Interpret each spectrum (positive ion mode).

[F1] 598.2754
mz[50.959] = 18, mz[155.118] = 37 "C8H15N2O+", mz[172.144] = 108 "C8H18N3O+", mz[197.247] = 25, mz[240.763] = 27
mz[265.085] = 117 "C17H13O3+", mz[271.330] = 28, mz[337.073] = 82, mz[348.122] = 73 "C21H18NO4+", mz[419.196] = 54 "C25H27N2O4+"
mz[427.321] = 33, mz[436.222] = 411 "C25H30N3O4+", mz[484.520] = 27, mz[581.248] = 97 "C31H37N2O9+", mz[598.275] = 1000 "precursor"
Tentatively O=C1C=Cc2ccc(OC3OC(CO)C(O)C(O)C3O)c(c2)Oc2ccc(cc2)C=CC(=O)NCCCNCCCCN1 or a related isomer (C31H39N3O9, [M+H]+). Retention 3.2 min.
Ranked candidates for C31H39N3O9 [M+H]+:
  O=C1C=Cc2ccc(OC3OC(CO)C(O)C(O)C3O)c(c2)Oc2ccc(cc2)C=CC(=O)NCCCNCCCCN1: 0.41
  O=C1C=Cc2ccc(cc2)Oc2cc(ccc2OC2OC(CO)C(O)C(O)C2O)C=CC(=O)NCCCNCCCCN1 (in silico): 0.06
  not listed: 0.53

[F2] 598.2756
mz[57.026] = 35, mz[155.118] = 60 "C8H15N2O+", mz[172.146] = 58, mz[198.127] = 46 "C14H16N+", mz[265.087] = 92 "C17H13O3+"
mz[337.113] = 90 "C11H19N3O9+•", mz[337.153] = 145 "C20H21N2O3+", mz[348.121] = 88 "C21H18NO4+", mz[427.402] = 64, mz[436.223] = 313 "C25H30N3O4+"
mz[581.250] = 106 "C31H37N2O9+", mz[598.274] = 1000 "precursor"
Tentatively O=C1C=Cc2ccc(OC3OC(CO)C(O)C(O)C3O)c(c2)Oc2ccc(cc2)C=CC(=O)NCCCNCCCCN1 or a related isomer (C31H39N3O9, [M+H]+). Retention 3.2 min.
Ranked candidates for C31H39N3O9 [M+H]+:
  O=C1C=Cc2ccc(OC3OC(CO)C(O)C(O)C3O)c(c2)Oc2ccc(cc2)C=CC(=O)NCCCNCCCCN1: 0.22
  O=C1C=Cc2ccc(cc2)Oc2cc(ccc2OC2OC(CO)C(O)C(O)C2O)C=CC(=O)NCCCNCCCCN1 (in silico): 0.05
  not listed: 0.73

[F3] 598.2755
mz[74.003] = 26, mz[88.864] = 29, mz[153.146] = 32, mz[200.037] = 33, mz[225.185] = 33 "C14H25O2+"
mz[265.086] = 80 "C17H13O3+", mz[298.919] = 31, mz[319.217] = 34 "C22H27N2+", mz[337.124] = 34 "C12H21N2O9+", mz[337.161] = 78 "C13H25N2O8+"
mz[337.198] = 47 "C14H29N2O7+", mz[347.136] = 33, mz[348.121] = 140 "C21H18NO4+", mz[404.896] = 30, mz[419.195] = 83 "C25H27N2O4+"
mz[427.461] = 38, mz[436.222] = 540 "C25H30N3O4+", mz[598.274] = 1000 "precursor"
Tentatively O=C1C=Cc2ccc(OC3OC(CO)C(O)C(O)C3O)c(c2)Oc2ccc(cc2)C=CC(=O)NCCCNCCCCN1 or a related isomer (C31H39N3O9, [M+H]+). Retention 3.3 min.
Ranked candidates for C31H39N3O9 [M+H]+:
  O=C1C=Cc2ccc(OC3OC(CO)C(O)C(O)C3O)c(c2)Oc2ccc(cc2)C=CC(=O)NCCCNCCCCN1: 0.40
  O=C1C=Cc2ccc(cc2)Oc2cc(ccc2OC2OC(CO)C(O)C(O)C2O)C=CC(=O)NCCCNCCCCN1 (in silico): 0.06
  not listed: 0.54

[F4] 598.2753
mz[265.085] = 61 "C17H13O3+", mz[348.123] = 152 "C21H18NO4+", mz[365.149] = 39 "C21H21N2O4+", mz[418.211] = 42 "C25H28N3O3+", mz[419.197] = 81 "C25H27N2O4+"
mz[436.222] = 820 "C25H30N3O4+", mz[598.275] = 1000 "precursor"
Tentatively O=C1C=Cc2ccc(OC3OC(CO)C(O)C(O)C3O)c(c2)Oc2ccc(cc2)C=CC(=O)NCCCNCCCCN1 or a related isomer (C31H39N3O9, [M+H]+). Class: Organooxygen compounds. Retention 3.3 min.
Ranked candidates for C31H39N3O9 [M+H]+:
  O=C1C=Cc2ccc(OC3OC(CO)C(O)C(O)C3O)c(c2)Oc2ccc(cc2)C=CC(=O)NCCCNCCCCN1: 0.42
  O=C1C=Cc2ccc(cc2)Oc2cc(ccc2OC2OC(CO)C(O)C(O)C2O)C=CC(=O)NCCCNCCCCN1 (in silico): 0.06
  not listed: 0.52

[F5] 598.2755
mz[265.086] = 43 "C17H13O3+", mz[291.065] = 22, mz[348.122] = 134 "C21H18NO4+", mz[365.148] = 24, mz[418.212] = 37 "C25H28N3O3+"
mz[419.195] = 88 "C25H27N2O4+", mz[436.222] = 692 "C25H30N3O4+", mz[598.275] = 1000 "precursor"
Tentatively O=C1C=Cc2ccc(OC3OC(CO)C(O)C(O)C3O)c(c2)Oc2ccc(cc2)C=CC(=O)NCCCNCCCCN1 or a related isomer (C31H39N3O9, [M+H]+). Retention 3.3 min.
Ranked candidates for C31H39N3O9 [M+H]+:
  O=C1C=Cc2ccc(OC3OC(CO)C(O)C(O)C3O)c(c2)Oc2ccc(cc2)C=CC(=O)NCCCNCCCCN1: 0.43
  O=C1C=Cc2ccc(cc2)Oc2cc(ccc2OC2OC(CO)C(O)C(O)C2O)C=CC(=O)NCCCNCCCCN1 (in silico): 0.06
  not listed: 0.51

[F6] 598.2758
mz[172.144] = 28 "C8H18N3O+", mz[265.085] = 83 "C17H13O3+", mz[291.065] = 20, mz[347.138] = 32 "C21H19N2O3+", mz[348.122] = 154 "C21H18NO4+"
mz[362.138] = 18, mz[365.149] = 23 "C21H21N2O4+", mz[418.212] = 32 "C25H28N3O3+", mz[419.195] = 92 "C25H27N2O4+", mz[436.222] = 541 "C25H30N3O4+"
mz[580.263] = 17, mz[581.248] = 35 "C31H37N2O9+", mz[598.275] = 1000 "precursor"
Tentatively O=C1C=Cc2ccc(OC3OC(CO)C(O)C(O)C3O)c(c2)Oc2ccc(cc2)C=CC(=O)NCCCNCCCCN1 or a related isomer (C31H39N3O9, [M+H]+). Class: Organooxygen compounds. Retention 3.3 min.
Ranked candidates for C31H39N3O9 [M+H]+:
  O=C1C=Cc2ccc(OC3OC(CO)C(O)C(O)C3O)c(c2)Oc2ccc(cc2)C=CC(=O)NCCCNCCCCN1: 0.43
  O=C1C=Cc2ccc(cc2)Oc2cc(ccc2OC2OC(CO)C(O)C(O)C2O)C=CC(=O)NCCCNCCCCN1 (in silico): 0.06
  not listed: 0.51

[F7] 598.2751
mz[172.145] = 19, mz[265.086] = 78 "C17H13O3+", mz[291.064] = 22 "C18H11O4+", mz[347.137] = 28 "C21H19N2O3+", mz[348.122] = 154 "C21H18NO4+"
mz[362.138] = 15, mz[365.148] = 24 "C21H21N2O4+", mz[418.210] = 29, mz[419.195] = 79 "C25H27N2O4+", mz[436.222] = 484 "C25H30N3O4+"
mz[580.265] = 20 "C31H38N3O8+", mz[581.249] = 34 "C31H37N2O9+", mz[598.275] = 1000 "precursor"
Tentatively O=C1C=Cc2ccc(OC3OC(CO)C(O)C(O)C3O)c(c2)Oc2ccc(cc2)C=CC(=O)NCCCNCCCCN1 or a related isomer (C31H39N3O9, [M+H]+). Retention 3.3 min.
Ranked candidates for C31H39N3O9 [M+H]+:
  O=C1C=Cc2ccc(OC3OC(CO)C(O)C(O)C3O)c(c2)Oc2ccc(cc2)C=CC(=O)NCCCNCCCCN1: 0.43
  O=C1C=Cc2ccc(cc2)Oc2cc(ccc2OC2OC(CO)C(O)C(O)C2O)C=CC(=O)NCCCNCCCCN1 (in silico): 0.06
  not listed: 0.51

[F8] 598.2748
mz[172.144] = 14, mz[265.086] = 63 "C17H13O3+", mz[347.139] = 22 "C21H19N2O3+", mz[348.123] = 110 "C21H18NO4+", mz[365.149] = 18 "C21H21N2O4+"
mz[418.211] = 14, mz[419.195] = 59 "C25H27N2O4+", mz[436.222] = 413 "C25H30N3O4+", mz[580.263] = 20 "C31H38N3O8+", mz[581.248] = 31 "C31H37N2O9+"
mz[598.275] = 1000 "precursor"
Tentatively O=C1C=Cc2ccc(OC3OC(CO)C(O)C(O)C3O)c(c2)Oc2ccc(cc2)C=CC(=O)NCCCNCCCCN1 or a related isomer (C31H39N3O9, [M+H]+). Retention 3.4 min.
Ranked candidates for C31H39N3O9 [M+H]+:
  O=C1C=Cc2ccc(OC3OC(CO)C(O)C(O)C3O)c(c2)Oc2ccc(cc2)C=CC(=O)NCCCNCCCCN1: 0.43
  O=C1C=Cc2ccc(cc2)Oc2cc(ccc2OC2OC(CO)C(O)C(O)C2O)C=CC(=O)NCCCNCCCCN1 (in silico): 0.06
  not listed: 0.51

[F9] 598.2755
mz[172.144] = 16, mz[265.085] = 44 "C17H13O3+", mz[291.065] = 16, mz[347.139] = 20, mz[348.122] = 111 "C21H18NO4+"
mz[418.211] = 19, mz[419.196] = 47 "C25H27N2O4+", mz[436.222] = 514 "C25H30N3O4+", mz[581.249] = 27 "C31H37N2O9+", mz[598.275] = 1000 "precursor"
Tentatively O=C1C=Cc2ccc(OC3OC(CO)C(O)C(O)C3O)c(c2)Oc2ccc(cc2)C=CC(=O)NCCCNCCCCN1 or a related isomer (C31H39N3O9, [M+H]+). Retention 3.4 min.
Ranked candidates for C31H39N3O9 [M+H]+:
  O=C1C=Cc2ccc(OC3OC(CO)C(O)C(O)C3O)c(c2)Oc2ccc(cc2)C=CC(=O)NCCCNCCCCN1: 0.43
  O=C1C=Cc2ccc(cc2)Oc2cc(ccc2OC2OC(CO)C(O)C(O)C2O)C=CC(=O)NCCCNCCCCN1 (in silico): 0.06
  not listed: 0.51

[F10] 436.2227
mz[85.029] = 29 "C4H5O2+", mz[101.059] = 21 "C5H9O2+", mz[113.980] = 21, mz[127.039] = 32 "C6H7O3+", mz[171.065] = 57 "C8H11O4+"
mz[265.086] = 41 "C17H13O3+", mz[291.065] = 51 "C18H11O4+", mz[307.027] = 22, mz[337.123] = 70, mz[337.166] = 45 "C21H23NO3+•"
mz[348.123] = 179 "C21H18NO4+", mz[419.195] = 137 "C25H27N2O4+", mz[436.222] = 1000 "precursor"
Tentative composition C25H30N3O4+. A better scan would help confirm this. Retention 3.4 min.
Ranked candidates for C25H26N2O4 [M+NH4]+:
  CCn1cc(C=C2Oc3c(ccc(O)c3CN3CCCC3)C2=O)c2cc(OC)ccc21: 0.15
  not listed: 0.85

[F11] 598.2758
mz[265.086] = 34 "C17H13O3+", mz[348.122] = 102 "C21H18NO4+", mz[419.195] = 50 "C25H27N2O4+", mz[436.222] = 482 "C25H30N3O4+", mz[581.250] = 26 "C31H37N2O9+"
mz[598.275] = 1000 "precursor"
Tentatively O=C1C=Cc2ccc(OC3OC(CO)C(O)C(O)C3O)c(c2)Oc2ccc(cc2)C=CC(=O)NCCCNCCCCN1 or a related isomer (C31H39N3O9, [M+H]+). Retention 3.4 min.
Ranked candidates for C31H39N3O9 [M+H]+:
  O=C1C=Cc2ccc(OC3OC(CO)C(O)C(O)C3O)c(c2)Oc2ccc(cc2)C=CC(=O)NCCCNCCCCN1: 0.43
  O=C1C=Cc2ccc(cc2)Oc2cc(ccc2OC2OC(CO)C(O)C(O)C2O)C=CC(=O)NCCCNCCCCN1 (in silico): 0.06
  not listed: 0.51

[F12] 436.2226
mz[66.941] = 21, mz[98.976] = 21, mz[119.091] = 24, mz[125.001] = 25, mz[184.983] = 24
mz[186.171] = 23, mz[265.085] = 44 "C17H13O3+", mz[291.064] = 42 "C18H11O4+", mz[337.100] = 50, mz[337.137] = 47
mz[348.122] = 171 "C21H18NO4+", mz[419.195] = 133 "C25H27N2O4+", mz[436.222] = 1000 "precursor"
Likely formula C25H29N3O4 ([M+H]+, ion C25H30N3O4+). A better scan would help confirm this. Retention 3.4 min.
Ranked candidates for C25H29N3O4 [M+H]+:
  Cadabicine, O=C1C=Cc2ccc(O)c(c2)Oc2ccc(cc2)C=CC(=O)NCCCNCCCCN1: 0.19
  O=C1C=Cc2ccc(cc2)Oc2cc(ccc2O)C=CC(=O)NCCCNCCCCN1 (in silico): 0.08
  not listed: 0.73

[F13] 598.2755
mz[265.085] = 36 "C17H13O3+", mz[347.137] = 17, mz[348.122] = 112 "C21H18NO4+", mz[418.211] = 19, mz[419.195] = 50 "C25H27N2O4+"
mz[436.222] = 532 "C25H30N3O4+", mz[581.249] = 24 "C31H37N2O9+", mz[598.275] = 1000 "precursor"
Tentatively O=C1C=Cc2ccc(OC3OC(CO)C(O)C(O)C3O)c(c2)Oc2ccc(cc2)C=CC(=O)NCCCNCCCCN1 or a related isomer (C31H39N3O9, [M+H]+). Class: Organooxygen compounds. Retention 3.4 min.
Ranked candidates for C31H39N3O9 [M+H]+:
  O=C1C=Cc2ccc(OC3OC(CO)C(O)C(O)C3O)c(c2)Oc2ccc(cc2)C=CC(=O)NCCCNCCCCN1: 0.43
  O=C1C=Cc2ccc(cc2)Oc2cc(ccc2OC2OC(CO)C(O)C(O)C2O)C=CC(=O)NCCCNCCCCN1 (in silico): 0.06
  not listed: 0.51

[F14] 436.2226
mz[132.150] = 19 "C6H18N3+", mz[146.993] = 23, mz[171.064] = 29 "C8H11O4+", mz[265.086] = 32 "C17H13O3+", mz[291.064] = 43 "C18H11O4+"
mz[347.139] = 28 "C21H19N2O3+", mz[348.123] = 175 "C21H18NO4+", mz[356.348] = 22, mz[401.928] = 22, mz[419.197] = 142 "C25H27N2O4+"
mz[436.222] = 1000 "precursor"
Likely formula C25H29N3O4 ([M+H]+, ion C25H30N3O4+). Retention 3.4 min.
Ranked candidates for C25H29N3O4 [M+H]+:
  Cadabicine, O=C1C=Cc2ccc(O)c(c2)Oc2ccc(cc2)C=CC(=O)NCCCNCCCCN1: 0.21
  O=C1C=Cc2ccc(cc2)Oc2cc(ccc2O)C=CC(=O)NCCCNCCCCN1 (in silico): 0.08
  not listed: 0.71

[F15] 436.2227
mz[106.942] = 18, mz[143.821] = 19, mz[265.085] = 38 "C17H13O3+", mz[291.065] = 46 "C18H11O4+", mz[337.092] = 57
mz[337.129] = 42 "C20H19NO4+•", mz[348.121] = 145 "C21H18NO4+", mz[398.655] = 24, mz[419.194] = 120, mz[436.222] = 1000 "precursor"
Likely formula C25H29N3O4 ([M+H]+, ion C25H30N3O4+). A better scan would help confirm this. Retention 3.4 min.
Ranked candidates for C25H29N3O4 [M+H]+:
  Cadabicine, O=C1C=Cc2ccc(O)c(c2)Oc2ccc(cc2)C=CC(=O)NCCCNCCCCN1: 0.19
  O=C1C=Cc2ccc(cc2)Oc2cc(ccc2O)C=CC(=O)NCCCNCCCCN1 (in silico): 0.08
  not listed: 0.73

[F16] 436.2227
mz[57.032] = 18, mz[119.876] = 18, mz[171.065] = 84 "C8H11O4+", mz[238.732] = 21, mz[265.085] = 40 "C17H13O3+"
mz[272.707] = 23, mz[291.065] = 32 "C18H11O4+", mz[337.075] = 36, mz[337.111] = 52, mz[347.141] = 26
mz[348.123] = 159 "C21H18NO4+", mz[384.216] = 25, mz[418.209] = 28, mz[419.197] = 138 "C25H27N2O4+", mz[427.343] = 27
mz[436.222] = 1000 "precursor"
Likely formula C25H29N3O4 ([M+H]+, ion C25H30N3O4+). Retention 3.4 min.
Ranked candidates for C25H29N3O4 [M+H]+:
  Cadabicine, O=C1C=Cc2ccc(O)c(c2)Oc2ccc(cc2)C=CC(=O)NCCCNCCCCN1: 0.16
  O=C1C=Cc2ccc(cc2)Oc2cc(ccc2O)C=CC(=O)NCCCNCCCCN1 (in silico): 0.06
  not listed: 0.78

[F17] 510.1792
mz[82.869] = 99, mz[149.059] = 150 "C9H9O2+", mz[151.075] = 164 "C9H11O2+", mz[167.070] = 333 "C9H11O3+", mz[175.075] = 113 "C11H11O2+"
mz[177.054] = 267 "C10H9O3+", mz[179.070] = 150 "C10H11O3+", mz[181.086] = 235 "C10H13O3+", mz[187.075] = 156 "C12H11O2+", mz[191.070] = 178 "C11H11O3+"
mz[192.078] = 113 "C11H12O3+•", mz[205.086] = 459 "C12H13O3+", mz[209.081] = 1000 "C11H13O4+", mz[235.096] = 114 "C13H15O4+", mz[337.083] = 123 "C12H19NO8S+•"
mz[337.120] = 204, mz[337.185] = 86, mz[427.350] = 121
Likely formula C24H31NO9S ([M+H]+, ion C24H32NO9S+). Retention 3.4 min.
Ranked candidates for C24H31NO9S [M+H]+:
  COc1cc(C=CCO)ccc1OC(CO)C(SCC(N)C(=O)O)c1cc(OC)c(O)c(OC)c1 (in silico): 0.11
  COc1cc(C(SCC(N)C(=O)O)C(CO)Oc2c(OC)cc(C=CCO)cc2OC)ccc1O (in silico): 0.04
  not listed: 0.85

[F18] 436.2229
mz[71.093] = 21, mz[83.074] = 26, mz[122.113] = 21, mz[139.038] = 29 "C7H7O3+", mz[146.148] = 22
mz[171.065] = 124 "C8H11O4+", mz[243.045] = 22, mz[265.085] = 35 "C17H13O3+", mz[275.059] = 21, mz[291.064] = 40 "C18H11O4+"
mz[337.072] = 41, mz[337.108] = 62, mz[347.139] = 43 "C21H19N2O3+", mz[348.123] = 144 "C21H18NO4+", mz[373.981] = 27
mz[382.804] = 23, mz[419.197] = 165 "C25H27N2O4+", mz[436.223] = 1000 "precursor"
Likely formula C25H29N3O4 ([M+H]+, ion C25H30N3O4+). Retention 3.5 min.
Ranked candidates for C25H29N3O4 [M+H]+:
  Cadabicine, O=C1C=Cc2ccc(O)c(c2)Oc2ccc(cc2)C=CC(=O)NCCCNCCCCN1: 0.16
  O=C1C=Cc2ccc(cc2)Oc2cc(ccc2O)C=CC(=O)NCCCNCCCCN1 (in silico): 0.06
  not listed: 0.78

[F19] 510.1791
mz[119.049] = 144 "C8H7O+", mz[149.060] = 112 "C9H9O2+", mz[151.075] = 128 "C9H11O2+", mz[153.091] = 121 "C9H13O2+", mz[161.060] = 73 "C10H9O2+"
mz[167.070] = 363 "C9H11O3+", mz[177.055] = 228 "C10H9O3+", mz[179.070] = 286 "C10H11O3+", mz[181.085] = 161 "C10H13O3+", mz[187.075] = 119 "C12H11O2+"
mz[191.070] = 143 "C11H11O3+", mz[205.086] = 468 "C12H13O3+", mz[209.080] = 1000 "C11H13O4+", mz[223.042] = 85 "C11H11O3S+", mz[235.097] = 125 "C13H15O4+"
mz[337.061] = 80, mz[337.096] = 135 "C13H21O8S+", mz[337.147] = 105 "C18H25O4S+"
Tentative composition C24H32NO9S+. Retention 3.5 min.

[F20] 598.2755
mz[172.144] = 20, mz[265.085] = 43 "C17H13O3+", mz[347.138] = 18, mz[348.122] = 134 "C21H18NO4+", mz[365.149] = 17
mz[418.211] = 26 "C25H28N3O3+", mz[419.196] = 79 "C25H27N2O4+", mz[436.222] = 528 "C25H30N3O4+", mz[598.275] = 1000 "precursor"
Tentatively O=C1C=Cc2ccc(OC3OC(CO)C(O)C(O)C3O)c(c2)Oc2ccc(cc2)C=CC(=O)NCCCNCCCCN1 or a related isomer (C31H39N3O9, [M+H]+). Retention 3.5 min.
Ranked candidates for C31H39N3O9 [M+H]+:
  O=C1C=Cc2ccc(OC3OC(CO)C(O)C(O)C3O)c(c2)Oc2ccc(cc2)C=CC(=O)NCCCNCCCCN1: 0.43
  O=C1C=Cc2ccc(cc2)Oc2cc(ccc2OC2OC(CO)C(O)C(O)C2O)C=CC(=O)NCCCNCCCCN1 (in silico): 0.06
  not listed: 0.51

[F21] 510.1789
mz[119.049] = 88 "C8H7O+", mz[121.065] = 53 "C8H9O+", mz[149.060] = 125 "C9H9O2+", mz[151.075] = 140 "C9H11O2+", mz[161.059] = 122 "C10H9O2+"
mz[167.070] = 252 "C9H11O3+", mz[175.075] = 95 "C11H11O2+", mz[177.054] = 246 "C10H9O3+", mz[179.070] = 223 "C10H11O3+", mz[181.085] = 185 "C10H13O3+"
mz[187.076] = 88 "C12H11O2+", mz[191.070] = 206 "C11H11O3+", mz[192.078] = 159 "C11H12O3+•", mz[205.086] = 409 "C12H13O3+", mz[209.080] = 1000 "C11H13O4+"
mz[223.044] = 84 "C7H11O8+", mz[235.096] = 114 "C13H15O4+", mz[371.149] = 80 "C21H23O6+"
Tentative composition C24H32NO9S+. Retention 3.5 min.

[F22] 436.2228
mz[108.884] = 21, mz[171.065] = 83 "C8H11O4+", mz[265.085] = 87 "C17H13O3+", mz[275.080] = 24 "C17H11N2O2+", mz[286.180] = 27 "C18H24NO2+"
mz[291.065] = 32 "C18H11O4+", mz[337.090] = 46, mz[337.127] = 53, mz[337.186] = 30, mz[347.141] = 26
mz[348.122] = 172 "C21H18NO4+", mz[419.196] = 112 "C25H27N2O4+", mz[427.394] = 26, mz[436.222] = 1000 "precursor"
Tentative composition C25H30N3O4+. Retention 3.5 min.
Ranked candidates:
  CCn1cc(C=C2Oc3c(ccc(O)c3CN3CCCC3)C2=O)c2cc(OC)ccc21 as [M+NH4]+: 0.21
  NCCCCNCCCNC(=O)CC12OC1(c1ccccc1)C(=O)c1ccccc1C2=O as [M+H]+ (in silico): 0.03
  not listed: 0.76

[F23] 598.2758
mz[265.085] = 37 "C17H13O3+", mz[347.138] = 26 "C21H19N2O3+", mz[348.122] = 165 "C21H18NO4+", mz[365.148] = 29 "C21H21N2O4+", mz[418.213] = 25 "C25H28N3O3+"
mz[419.195] = 45 "C25H27N2O4+", mz[436.222] = 437 "C25H30N3O4+", mz[580.265] = 14, mz[598.274] = 1000 "precursor"
Tentatively O=C1C=Cc2ccc(OC3OC(CO)C(O)C(O)C3O)c(c2)Oc2ccc(cc2)C=CC(=O)NCCCNCCCCN1 or a related isomer (C31H39N3O9, [M+H]+). Retention 3.5 min.
Ranked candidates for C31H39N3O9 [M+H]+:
  O=C1C=Cc2ccc(OC3OC(CO)C(O)C(O)C3O)c(c2)Oc2ccc(cc2)C=CC(=O)NCCCNCCCCN1: 0.43
  O=C1C=Cc2ccc(cc2)Oc2cc(ccc2OC2OC(CO)C(O)C(O)C2O)C=CC(=O)NCCCNCCCCN1 (in silico): 0.06
  not listed: 0.51

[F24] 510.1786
mz[93.034] = 80 "C6H5O+", mz[119.049] = 104 "C8H7O+", mz[147.045] = 84 "C9H7O2+", mz[149.060] = 163 "C9H9O2+", mz[151.075] = 179 "C9H11O2+"
mz[153.091] = 87 "C9H13O2+", mz[161.060] = 117 "C10H9O2+", mz[167.070] = 312 "C9H11O3+", mz[175.076] = 115, mz[177.054] = 250 "C10H9O3+"
mz[179.071] = 232 "C10H11O3+", mz[181.087] = 245 "C10H13O3+", mz[187.075] = 118 "C12H11O2+", mz[191.070] = 235 "C11H11O3+", mz[205.086] = 619 "C12H13O3+"
mz[209.080] = 1000 "C11H13O4+", mz[223.044] = 138 "C7H11O8+", mz[235.097] = 90 "C13H15O4+"
Tentative composition C24H32NO9S+. Retention 3.5 min.

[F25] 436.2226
mz[171.065] = 27 "C8H11O4+", mz[265.086] = 83 "C17H13O3+", mz[291.066] = 38 "C18H11O4+", mz[337.034] = 43, mz[337.070] = 43
mz[337.117] = 48 "C19H17N2O4+", mz[337.160] = 43, mz[348.121] = 163 "C21H18NO4+", mz[419.195] = 175 "C25H27N2O4+", mz[436.222] = 1000 "precursor"
Likely formula C25H29N3O4 ([M+H]+, ion C25H30N3O4+). Retention 3.5 min.
Ranked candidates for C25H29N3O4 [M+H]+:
  Cadabicine, O=C1C=Cc2ccc(O)c(c2)Oc2ccc(cc2)C=CC(=O)NCCCNCCCCN1: 0.21
  O=C1C=Cc2ccc(cc2)Oc2cc(ccc2O)C=CC(=O)NCCCNCCCCN1 (in silico): 0.08
  not listed: 0.71

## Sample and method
Species: Capparis spinosa
Instrument: Orbitrap Fusion
Study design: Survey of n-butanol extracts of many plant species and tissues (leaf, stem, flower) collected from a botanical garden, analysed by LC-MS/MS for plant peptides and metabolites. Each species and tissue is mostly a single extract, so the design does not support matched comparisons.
Setting: botanical garden, adult live plants
Material: stem
Dataset: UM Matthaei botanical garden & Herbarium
Keywords: Plant peptides
Repository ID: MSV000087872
